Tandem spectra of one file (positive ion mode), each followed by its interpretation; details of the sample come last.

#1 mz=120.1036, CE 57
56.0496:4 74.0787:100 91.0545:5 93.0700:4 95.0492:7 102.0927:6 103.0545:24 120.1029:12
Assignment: Unassigned. Eluted at 7.6 min.

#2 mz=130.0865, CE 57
56.0498:9[C3H6N+ (loss of C3H6O2)] 70.0653:20[C4H8N+ (loss of C2H4O2)] 84.0445:21[C4H6NO+ (loss of C2H6O)] 84.0810:100[C5H10N+ (loss of CH2O2)] 130.0870:17[precursor]
Assignment: Tentatively Pipecolic acid, O=C(O)C1CCCCN1 (C6H11NO2, [M+H]+). Likely class: Carboxylic acids and derivatives. Eluted at 7.6 min.
Candidates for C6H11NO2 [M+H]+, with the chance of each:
- Pipecolic acid, O=C(O)C1CCCCN1, p=69%
- not listed, p=31%

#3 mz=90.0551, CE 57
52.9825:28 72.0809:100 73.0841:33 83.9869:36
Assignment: Ion formula probably C3H8NO2+. Some main peaks are unassigned, so the spectrum may be mixed. Eluted at 7.6 min.

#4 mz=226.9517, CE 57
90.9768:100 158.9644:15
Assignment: Probably not a sample metabolite as such: salt cluster ion, C3HO4F3Na3+. Eluted at 7.6 min.

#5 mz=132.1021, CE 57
69.0699:6[C5H9+ (loss of CH5NO2)] 72.0809:9[C4H10N+ (loss of C2H4O2)] 86.0966:100[C5H12N+ (loss of CH2O2)] 98.0598:6[C5H8NO+ (loss of CH6O)] 115.0866:5
Assignment: Tentatively Leucine, CC(C)CC(N)C(=O)O or a related isomer (C6H13NO2, [M+H]+). Likely class: Carboxylic acids and derivatives. Eluted at 7.6 min.
Candidates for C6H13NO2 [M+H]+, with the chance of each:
- Leucine, CC(C)CC(N)C(=O)O, p=54%
- Isoleucine, CCC(C)C(N)C(=O)O, p=9%
- not listed, p=37%

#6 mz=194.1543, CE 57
53.0388:1[C4H5+] 55.0182:2[C3H3O+] 55.0544:2[C4H7+] 56.0498:1[C3H6N+] 58.0654:2[C3H8N+] 67.0544:4[C5H7+] 70.0653:5[C4H8N+] 79.0543:4[C6H7+] 81.0701:4[C6H9+] 84.0446:2[C4H6NO+] 84.0808:2[C5H10N+] 91.0542:2[C7H7+] 93.0700:2[C7H9+] 95.0492:2[C6H7O+ (loss of C6H13N)] 95.0857:1[C7H11+ (loss of C5H9NO)] 96.0807:1[C6H10N+ (loss of C6H10O)] 98.0602:2[C5H8NO+ (loss of C7H12)] 107.0493:6[C7H7O+ (loss of C5H13N)] 135.0443:7 148.1128:1[C10H14N+ (loss of C2H6O)] 176.1431:1[C12H18N+ (loss of H2O)] 194.1542:100[precursor]
Assignment: Ion C12H20NO+, likely [M+H]+ of C12H19NO; structure open. Eluted at 7.6 min.
Candidates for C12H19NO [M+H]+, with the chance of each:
- 1-azatricyclo[7.3.1.05,13]tridecan-2-one, O=C1CCC2CCCC3CCCN1C32, p=17%
- not listed, p=83%

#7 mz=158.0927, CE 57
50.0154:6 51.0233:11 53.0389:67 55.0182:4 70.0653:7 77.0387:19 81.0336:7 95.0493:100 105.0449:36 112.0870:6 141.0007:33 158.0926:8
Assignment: Ion C6H12N3O2+, likely [M+H]+ of C6H11N3O2; structure open. The spectrum may be mixed. Eluted at 7.7 min.

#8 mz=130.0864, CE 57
56.0498:14[C3H6N+ (loss of C3H6O2)] 64.0834:8 70.0651:14[C4H8N+ (loss of C2H4O2)] 84.0445:35[C4H6NO+ (loss of C2H6O)] 84.0809:100[C5H10N+ (loss of CH2O2)] 130.0862:21[precursor]
Assignment: Tentatively Pipecolic acid, O=C(O)C1CCCCN1 (C6H11NO2, [M+H]+). Likely class: Carboxylic acids and derivatives. Eluted at 7.7 min.
Candidates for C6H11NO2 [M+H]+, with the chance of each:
- Pipecolic acid, O=C(O)C1CCCCN1, p=69%
- not listed, p=31%

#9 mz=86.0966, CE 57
53.0025:6 56.0498:6[C3H6N+ (loss of C2H6)] 57.0576:11 58.0652:5[C3H8N+ (loss of C2H4)] 69.0338:12 69.0701:29[C5H9+ (loss of NH3)] 86.0965:100[precursor]
Assignment: Ion C5H12N+, likely [M+H]+ of C5H11N; structure open. Eluted at 7.7 min.
Candidates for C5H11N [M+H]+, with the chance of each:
- pentan-2-imine, CCCC(C)=N, p=7%
- Piperidine, C1CCNCC1, p=7%
- not listed, p=86%

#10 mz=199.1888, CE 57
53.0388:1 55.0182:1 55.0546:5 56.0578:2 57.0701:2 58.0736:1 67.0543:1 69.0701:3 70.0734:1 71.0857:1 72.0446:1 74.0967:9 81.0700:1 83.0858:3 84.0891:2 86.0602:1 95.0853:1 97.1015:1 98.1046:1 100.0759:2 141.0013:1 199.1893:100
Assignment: Likely Azacyclotridecan-2-one, O=C1CCCCCCCCCCCN1 (C12H23NO, [M+H]+). What was isolated is the M+1 isotope of that ion. Eluted at 7.7 min.

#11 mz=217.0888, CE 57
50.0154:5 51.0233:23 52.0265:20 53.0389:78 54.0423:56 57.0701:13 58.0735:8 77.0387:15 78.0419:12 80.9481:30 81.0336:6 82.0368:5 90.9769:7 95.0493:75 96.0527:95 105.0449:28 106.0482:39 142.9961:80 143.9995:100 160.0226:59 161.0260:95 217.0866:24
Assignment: Probably not a sample metabolite as such: magnesium adduct ion, MgC4H16N3O4Na+. Eluted at 7.8 min.

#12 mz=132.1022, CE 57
69.0702:3 86.0966:100[C5H12N+ (loss of CH2O2)] 132.1017:5[precursor]
Assignment: Ion C6H14NO2+, likely [M+H]+ of C6H13NO2; structure open. Likely class: Carboxylic acids and derivatives. Eluted at 7.8 min.
Candidates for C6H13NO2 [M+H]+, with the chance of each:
- Leucine, CC(C)CC(N)C(=O)O, p=32%
- Norleucine, CCCCC(N)C(=O)O, p=13%
- not listed, p=55%

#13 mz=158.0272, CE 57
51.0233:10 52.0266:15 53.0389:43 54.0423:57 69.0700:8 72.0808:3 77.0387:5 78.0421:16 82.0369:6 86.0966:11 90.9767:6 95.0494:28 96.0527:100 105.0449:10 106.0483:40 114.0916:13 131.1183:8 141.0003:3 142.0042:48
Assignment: The ion is C6H8NO2S+. A better scan would help confirm this. Some main peaks are unassigned, so the spectrum may be mixed. Eluted at 7.8 min.

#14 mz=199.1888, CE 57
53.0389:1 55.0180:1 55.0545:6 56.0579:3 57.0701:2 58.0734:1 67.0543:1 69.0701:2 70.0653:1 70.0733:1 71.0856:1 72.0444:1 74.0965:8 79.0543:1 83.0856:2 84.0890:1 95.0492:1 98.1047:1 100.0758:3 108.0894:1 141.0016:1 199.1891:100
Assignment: Likely Azacyclotridecan-2-one, O=C1CCCCCCCCCCCN1 (C12H23NO, [M+H]+). What was isolated is the M+1 isotope of that ion. Eluted at 7.8 min.

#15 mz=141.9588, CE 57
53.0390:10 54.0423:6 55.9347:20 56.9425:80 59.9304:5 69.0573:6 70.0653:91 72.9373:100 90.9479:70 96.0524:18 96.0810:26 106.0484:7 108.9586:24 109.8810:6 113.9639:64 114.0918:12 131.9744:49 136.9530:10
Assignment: Reads as inorganic or metal-containing ion. Eluted at 7.8 min.

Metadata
Source given for the study: Eggerthella lenta
Mass spectrometer: Thermo Q Exactive HF hybrid Orbitrap
Sample: time point: TP3; time: 44; chromatography: HILIC; ACQUITY UPLC BEH Amide (150 x 2.1mm,1.7um)
Title: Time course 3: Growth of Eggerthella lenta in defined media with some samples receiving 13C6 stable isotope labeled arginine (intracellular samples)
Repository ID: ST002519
